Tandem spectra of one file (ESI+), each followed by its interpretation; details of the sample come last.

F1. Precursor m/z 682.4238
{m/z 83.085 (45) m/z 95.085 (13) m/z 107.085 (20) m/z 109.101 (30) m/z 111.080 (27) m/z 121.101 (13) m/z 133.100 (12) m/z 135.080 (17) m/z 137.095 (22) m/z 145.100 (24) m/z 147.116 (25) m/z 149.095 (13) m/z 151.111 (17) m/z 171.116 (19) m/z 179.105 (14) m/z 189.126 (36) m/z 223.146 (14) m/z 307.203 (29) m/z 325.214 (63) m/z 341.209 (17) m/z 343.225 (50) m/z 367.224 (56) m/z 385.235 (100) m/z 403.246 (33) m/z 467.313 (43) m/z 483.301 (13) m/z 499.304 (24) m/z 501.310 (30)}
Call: Small ions: 171.116 C13H15+, 151.111 C10H15O+, 149.095 C10H13O+, 147.116 C11H15+, 145.100 C11H13+, 137.095 C9H13O+, 135.080 C9H11O+, 133.100 C10H13+, 121.101 C9H13+, 111.080 C7H11O+, 109.101 C8H13+, 107.085 C8H11+, 95.085 C7H11+, 83.085 C6H11+. No formula scored well. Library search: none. Elutes at 3.4 min.

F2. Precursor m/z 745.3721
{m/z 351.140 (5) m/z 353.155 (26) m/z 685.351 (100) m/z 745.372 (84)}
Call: [M+Na]+ of C38H58O13; a weak lead is CC(=O)OC(C)(C)C=CC(=O)C(C)(O)C1C(O)CC2(C)C3CC=C4C(CC(OC5OC(CO)C(O)C(O)C5O)C(O)C4(C)C)C3(C)C(=O)CC12C or something close to it. Class: Steroids and steroid derivatives. Elutes at 3.3 min.
Possible structures for C38H58O13 [M+Na]+ (probability): CC(=O)OC(C)(C)C=CC(=O)C(C)(O)C1C(O)CC2(C)C3CC=C4C(CC(OC5OC(CO)C(O)C(O)C5O)C(O)C4(C)C)C3(C)C(=O)CC12C 0.37 | CC(=O)OC(C)(C)C=CC(=O)C(C)(O)C1C(O)CC2(C)C3CC=C4C(CC(O)C(OC5OC(CO)C(O)C(O)C5O)C4(C)C)C3(C)C(=O)CC12C (in silico) 0.04 | something else 0.59
Assigned peaks: 745.372 C38H58NaO13+ precursor | 685.351 C36H54NaO11+ (loss of C2H4O2) | 353.155 C16H26NaO7+

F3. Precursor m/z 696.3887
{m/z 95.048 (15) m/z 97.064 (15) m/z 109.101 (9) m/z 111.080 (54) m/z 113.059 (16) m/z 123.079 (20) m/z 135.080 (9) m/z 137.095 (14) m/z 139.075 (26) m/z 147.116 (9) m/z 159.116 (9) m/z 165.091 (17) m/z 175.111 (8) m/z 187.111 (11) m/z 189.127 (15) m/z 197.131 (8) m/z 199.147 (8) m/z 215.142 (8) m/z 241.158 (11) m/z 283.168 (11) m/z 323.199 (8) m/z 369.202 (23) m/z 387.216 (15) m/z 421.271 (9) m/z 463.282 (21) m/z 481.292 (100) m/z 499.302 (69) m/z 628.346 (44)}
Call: Ion formula C36H58NO12+; adduct and structure open. Elutes at 3.3 min.
Assigned peaks: 628.346 C35H50NO9+ (loss of CH8O3) | 499.302 C30H43O6+ | 387.216 C23H31O5+ | 369.202 C23H29O4+ | 323.199 C22H27O2+ | 283.168 C19H23O2+ | 241.158 C17H21O+ | 215.142 C15H19O+ | 199.147 C15H19+ | 197.131 C15H17+ | 189.127 C13H17O+ | 187.111 C13H15O+ | 175.111 C12H15O+ | 165.091 C10H13O2+ | 159.116 C12H15+ | 147.116 C11H15+ | 139.075 C8H11O2+ | 137.095 C9H13O+ | 135.080 C9H11O+ | 123.079 C8H11O+ | 113.059 C6H9O2+ | 111.080 C7H11O+ | 109.101 C8H13+ | 97.064 C6H9O+ | 95.048 C6H7O+

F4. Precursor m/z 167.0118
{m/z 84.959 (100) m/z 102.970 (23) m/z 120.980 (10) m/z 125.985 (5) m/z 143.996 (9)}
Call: Likely inorganic or metal-containing ion. Elutes at 3.3 min.

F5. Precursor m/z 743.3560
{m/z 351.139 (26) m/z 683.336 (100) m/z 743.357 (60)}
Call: Likely Cucurbitacin B 2-O-beta-D-glucoside, CC(=O)OC(C)(C)C=CC(=O)C(C)(O)C1C(O)CC2(C)C3CC=C4C(CC(OC5OC(CO)C(O)C(O)C5O)C(=O)C4(C)C)C3(C)C(=O)CC12C or a close isomer (C38H56O13, [M+Na]+). Elutes at 3.7 min.
Possible structures for C38H56O13 [M+Na]+ (probability): Cucurbitacin B 2-O-beta-D-glucoside, CC(=O)OC(C)(C)C=CC(=O)C(C)(O)C1C(O)CC2(C)C3CC=C4C(CC(OC5OC(CO)C(O)C(O)C5O)C(=O)C4(C)C)C3(C)C(=O)CC12C 0.49 | CC(=O)OC(C)(C)C=CC(=O)C(C)(O)C1C(OC2OC(CO)C(O)C(O)C2O)CC2(C)C3CC=C4C(CC(O)C(=O)C4(C)C)C3(C)C(=O)CC12C 0.05 | CC(=O)OC(C)(C)C=CC(=O)C(C)(O)C1C(O)CC2(C)C3CC=C4C(CC5OC6OC(CO)C(O)C(O)C6OC5(O)C4(C)C)C3(C)C(=O)CC12C 0.05 | something else 0.41
Assigned peaks: 743.357 C38H56NaO13+ precursor | 683.336 C36H52NaO11+ (loss of C2H4O2) | 351.139 C16H24NaO7+

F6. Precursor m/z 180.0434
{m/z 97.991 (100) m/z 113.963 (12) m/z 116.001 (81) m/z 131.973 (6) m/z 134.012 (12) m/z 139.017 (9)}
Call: Likely calcium adduct ion: CaC6H10N3O+. Elutes at 3.9 min.

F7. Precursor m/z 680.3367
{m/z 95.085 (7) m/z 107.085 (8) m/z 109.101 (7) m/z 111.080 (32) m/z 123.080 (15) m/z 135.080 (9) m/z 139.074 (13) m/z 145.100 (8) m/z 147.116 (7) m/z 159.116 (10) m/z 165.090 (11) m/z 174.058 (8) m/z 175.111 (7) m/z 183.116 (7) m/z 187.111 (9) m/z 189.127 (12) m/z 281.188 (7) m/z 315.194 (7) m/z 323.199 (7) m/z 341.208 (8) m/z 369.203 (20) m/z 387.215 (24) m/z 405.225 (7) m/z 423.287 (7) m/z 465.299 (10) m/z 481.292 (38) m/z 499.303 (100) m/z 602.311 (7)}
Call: Small ions: 159.116 C12H15+, 147.116 C11H15+, 145.100 C11H13+, 135.080 C9H11O+, 123.080 C8H11O+, 111.080 C7H11O+, 109.101 C8H13+, 107.085 C8H11+, 95.085 C7H11+. No formula scored well. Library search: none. Elutes at 3.4 min.

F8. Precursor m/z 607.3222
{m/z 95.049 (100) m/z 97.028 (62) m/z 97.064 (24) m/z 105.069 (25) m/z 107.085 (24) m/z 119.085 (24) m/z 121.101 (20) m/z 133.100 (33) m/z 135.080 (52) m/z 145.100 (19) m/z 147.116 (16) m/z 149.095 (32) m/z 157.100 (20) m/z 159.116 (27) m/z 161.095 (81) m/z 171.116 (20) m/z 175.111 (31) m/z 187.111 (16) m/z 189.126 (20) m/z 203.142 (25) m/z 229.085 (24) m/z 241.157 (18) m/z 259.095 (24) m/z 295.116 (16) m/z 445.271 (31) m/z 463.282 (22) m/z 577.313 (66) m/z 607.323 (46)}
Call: Ion formula probably C36H47O8+. Another ion of the same compound would help confirm this. Elutes at 3.4 min.
Assigned peaks: 607.323 C36H47O8+ precursor | 577.313 C35H45O7+ (loss of CH2O) | 463.282 C30H39O4+ | 445.271 C30H37O3+ | 295.116 C15H19O6+ | 259.095 C15H15O4+ | 241.157 C17H21O+ | 229.085 C14H13O3+ | 203.142 C14H19O+ | 189.126 C13H17O+ | 187.111 C13H15O+ | 175.111 C12H15O+ | 171.116 C13H15+ | 161.095 C11H13O+ | 159.116 C12H15+ | 157.100 C12H13+ | 149.095 C10H13O+ | 147.116 C11H15+ | 145.100 C11H13+ | 135.080 C9H11O+ | 133.100 C10H13+ | 121.101 C9H13+ | 119.085 C9H11+ | 107.085 C8H11+ | 105.069 C8H9+ | 97.064 C6H9O+ | 97.028 C5H5O2+ | 95.049 C6H7O+

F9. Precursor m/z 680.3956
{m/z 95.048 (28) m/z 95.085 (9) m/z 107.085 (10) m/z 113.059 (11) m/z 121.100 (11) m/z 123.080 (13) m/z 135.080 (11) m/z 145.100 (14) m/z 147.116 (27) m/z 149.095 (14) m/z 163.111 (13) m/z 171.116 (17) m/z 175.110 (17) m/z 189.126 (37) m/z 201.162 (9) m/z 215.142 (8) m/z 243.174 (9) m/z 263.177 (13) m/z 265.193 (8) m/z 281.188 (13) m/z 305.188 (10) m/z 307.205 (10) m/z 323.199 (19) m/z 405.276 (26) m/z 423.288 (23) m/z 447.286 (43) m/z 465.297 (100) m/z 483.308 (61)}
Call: Ion C36H58NO11+, likely [M+NH4]+ of C36H54O11; structure open. Elutes at 4.0 min.
Assigned peaks: 483.308 C30H43O5+ | 423.288 C28H39O3+ | 323.199 C22H27O2+ | 307.205 C22H27O+ | 305.188 C22H25O+ | 281.188 C20H25O+ | 265.193 C20H25+ | 263.177 C20H23+ | 243.174 C17H23O+ | 215.142 C15H19O+ | 201.162 C15H21+ | 189.126 C13H17O+ | 175.110 C12H15O+ | 171.116 C13H15+ | 163.111 C11H15O+ | 149.095 C10H13O+ | 147.116 C11H15+ | 145.100 C11H13+ | 135.080 C9H11O+ | 123.080 C8H11O+ | 121.100 C9H13+ | 113.059 C6H9O2+ | 107.085 C8H11+ | 95.085 C7H11+ | 95.048 C6H7O+

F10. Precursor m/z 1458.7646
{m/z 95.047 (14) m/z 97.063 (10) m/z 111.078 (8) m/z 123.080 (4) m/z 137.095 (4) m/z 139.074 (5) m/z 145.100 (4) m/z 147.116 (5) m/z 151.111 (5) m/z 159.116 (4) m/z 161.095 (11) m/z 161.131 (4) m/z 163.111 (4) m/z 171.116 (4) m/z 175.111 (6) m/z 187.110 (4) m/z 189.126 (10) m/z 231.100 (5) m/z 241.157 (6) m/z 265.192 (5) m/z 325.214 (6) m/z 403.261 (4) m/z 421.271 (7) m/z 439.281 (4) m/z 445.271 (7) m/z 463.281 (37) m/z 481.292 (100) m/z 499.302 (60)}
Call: [2M+NH4]+ of C38H56O13; a weak lead is Cucurbitacin B 2-O-beta-D-glucoside, CC(=O)OC(C)(C)C=CC(=O)C(C)(O)C1C(O)CC2(C)C3CC=C4C(CC(OC5OC(CO)C(O)C(O)C5O)C(=O)C4(C)C)C3(C)C(=O)CC12C or something close to it. Another ion of the same compound would help confirm this. Elutes at 3.7 min.
Assigned peaks: 499.302 C30H43O6+ | 481.292 C30H41O5+ | 463.281 C30H39O4+ | 445.271 C30H37O3+ | 439.281 C28H39O4+ | 421.271 C28H37O3+ | 325.214 C22H29O2+ | 241.157 C17H21O+ | 231.100 C14H15O3+ | 189.126 C13H17O+ | 175.111 C12H15O+ | 163.111 C11H15O+ | 161.131 C12H17+ | 161.095 C11H13O+ | 159.116 C12H15+ | 151.111 C10H15O+ | 147.116 C11H15+ | 145.100 C11H13+ | 139.074 C8H11O2+ | 137.095 C9H13O+ | 123.080 C8H11O+

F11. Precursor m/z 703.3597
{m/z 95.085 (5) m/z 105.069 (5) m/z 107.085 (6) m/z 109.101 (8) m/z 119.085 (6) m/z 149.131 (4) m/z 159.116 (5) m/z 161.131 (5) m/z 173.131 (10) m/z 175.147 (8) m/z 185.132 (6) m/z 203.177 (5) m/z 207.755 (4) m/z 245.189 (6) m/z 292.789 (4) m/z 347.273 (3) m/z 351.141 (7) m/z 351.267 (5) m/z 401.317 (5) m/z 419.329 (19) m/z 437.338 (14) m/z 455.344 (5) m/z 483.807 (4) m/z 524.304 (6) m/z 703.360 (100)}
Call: Ion C36H56NaO12+, likely [M+Na]+ of C36H56O12; structure open. Another ion of the same compound would help confirm this. Elutes at 3.4 min.
Assigned peaks: 703.360 C36H56NaO12+ precursor | 419.329 C30H43O+ | 401.317 C30H41+ | 351.267 C25H35O+ | 351.141 C18H23O7+ | 245.189 C17H25O+ | 203.177 C15H23+ | 185.132 C14H17+ | 175.147 C13H19+ | 173.131 C13H17+ | 161.131 C12H17+ | 159.116 C12H15+ | 149.131 C11H17+ | 119.085 C9H11+ | 109.101 C8H13+ | 107.085 C8H11+ | 105.069 C8H9+ | 95.085 C7H11+

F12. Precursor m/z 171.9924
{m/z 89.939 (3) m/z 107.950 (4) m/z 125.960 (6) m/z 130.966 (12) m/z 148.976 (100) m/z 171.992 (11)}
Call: Likely inorganic or metal-containing ion. Elutes at 4.0 min.

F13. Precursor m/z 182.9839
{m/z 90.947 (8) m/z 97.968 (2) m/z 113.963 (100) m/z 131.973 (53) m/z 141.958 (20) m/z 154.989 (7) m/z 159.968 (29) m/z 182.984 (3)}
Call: Likely inorganic or metal-containing ion. Elutes at 3.5 min.

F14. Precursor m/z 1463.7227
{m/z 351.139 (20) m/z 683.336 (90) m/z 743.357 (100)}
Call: Ion formula probably C76H112NaO26+. Much of the strong signal is not assigned to this ion. Elutes at 3.7 min.

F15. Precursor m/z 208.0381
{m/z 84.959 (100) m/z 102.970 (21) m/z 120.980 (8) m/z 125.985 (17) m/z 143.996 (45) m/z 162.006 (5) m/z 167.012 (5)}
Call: Likely calcium adduct ion: CaC7H10N3O2+. Elutes at 3.9 min.

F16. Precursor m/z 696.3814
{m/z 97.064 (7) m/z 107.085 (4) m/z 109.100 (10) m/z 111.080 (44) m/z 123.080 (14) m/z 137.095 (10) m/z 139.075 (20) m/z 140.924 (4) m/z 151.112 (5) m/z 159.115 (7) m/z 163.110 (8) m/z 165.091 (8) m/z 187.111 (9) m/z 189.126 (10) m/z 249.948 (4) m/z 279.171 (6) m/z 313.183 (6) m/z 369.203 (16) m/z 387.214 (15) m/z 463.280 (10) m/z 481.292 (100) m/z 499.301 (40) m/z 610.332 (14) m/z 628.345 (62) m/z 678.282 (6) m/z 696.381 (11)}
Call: Small ions: 165.091 C10H13O2+, 163.110 C11H15O+, 159.115 C12H15+, 137.095 C9H13O+, 123.080 C8H11O+, 111.080 C7H11O+, 109.100 C8H13+, 97.064 C6H9O+. Formula candidates: C36H59NO10P+ (score 0.20, explains 97%). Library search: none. Elutes at 3.3 min.

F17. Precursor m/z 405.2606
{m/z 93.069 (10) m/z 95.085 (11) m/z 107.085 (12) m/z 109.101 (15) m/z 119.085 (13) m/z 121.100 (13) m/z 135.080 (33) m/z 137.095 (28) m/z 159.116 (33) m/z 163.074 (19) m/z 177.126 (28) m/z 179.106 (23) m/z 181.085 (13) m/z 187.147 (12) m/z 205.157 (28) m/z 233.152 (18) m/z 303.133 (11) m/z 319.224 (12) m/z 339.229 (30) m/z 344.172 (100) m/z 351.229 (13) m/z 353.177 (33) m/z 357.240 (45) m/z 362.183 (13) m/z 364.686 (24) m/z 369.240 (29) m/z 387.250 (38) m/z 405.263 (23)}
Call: Ion formula probably C24H37O5+. Elutes at 3.8 min.
Assigned peaks: 405.263 C24H37O5+ precursor | 387.250 C24H35O4+ (loss of H2O) | 369.240 C24H33O3+ (loss of 2 H2O) | 357.240 C23H33O3+ (loss of CH4O2) | 351.229 C24H31O2+ (loss of 3 H2O) | 339.229 C23H31O2+ (loss of CH6O3) | 319.224 C20H31O3+ (loss of C4H6O2) | 233.152 C15H21O2+ | 205.157 C14H21O+ | 187.147 C14H19+ | 181.085 C10H13O3+ | 179.106 C11H15O2+ | 177.126 C12H17O+ | 163.074 C10H11O2+ | 159.116 C12H15+ | 137.095 C9H13O+ | 135.080 C9H11O+ | 121.100 C9H13+ | 119.085 C9H11+ | 109.101 C8H13+ | 107.085 C8H11+ | 95.085 C7H11+ | 93.069 C7H9+

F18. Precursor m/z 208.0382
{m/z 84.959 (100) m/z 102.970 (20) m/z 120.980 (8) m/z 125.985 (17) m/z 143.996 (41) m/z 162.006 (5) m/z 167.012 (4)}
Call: Likely calcium adduct ion: CaC7H10N3O2+. Elutes at 3.5 min.

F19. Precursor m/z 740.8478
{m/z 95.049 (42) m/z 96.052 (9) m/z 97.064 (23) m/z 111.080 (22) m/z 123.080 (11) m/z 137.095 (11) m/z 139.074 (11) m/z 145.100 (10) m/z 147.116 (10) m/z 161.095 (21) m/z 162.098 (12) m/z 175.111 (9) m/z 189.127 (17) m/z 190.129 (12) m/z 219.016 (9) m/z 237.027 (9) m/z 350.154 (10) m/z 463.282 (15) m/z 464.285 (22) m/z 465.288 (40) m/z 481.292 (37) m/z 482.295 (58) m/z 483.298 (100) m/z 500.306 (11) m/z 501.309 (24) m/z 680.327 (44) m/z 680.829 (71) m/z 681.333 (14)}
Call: Precursor loses C2H4O2 to 680.829. Small ions: 147.116 C11H15+, 145.100 C11H13+, 137.095 C9H13O+, 123.080 C8H11O+, 111.080 C7H11O+, 97.064 C6H9O+, 95.049 C6H7O+. No formula scored well. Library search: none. Elutes at 3.7 min.

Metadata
Organism or sample type: Cucumis melo
Instrument: Q Exactive
Sample: material: seed radicle; treatment: water control
Dataset: Bacterized roots 3 (missing samples)
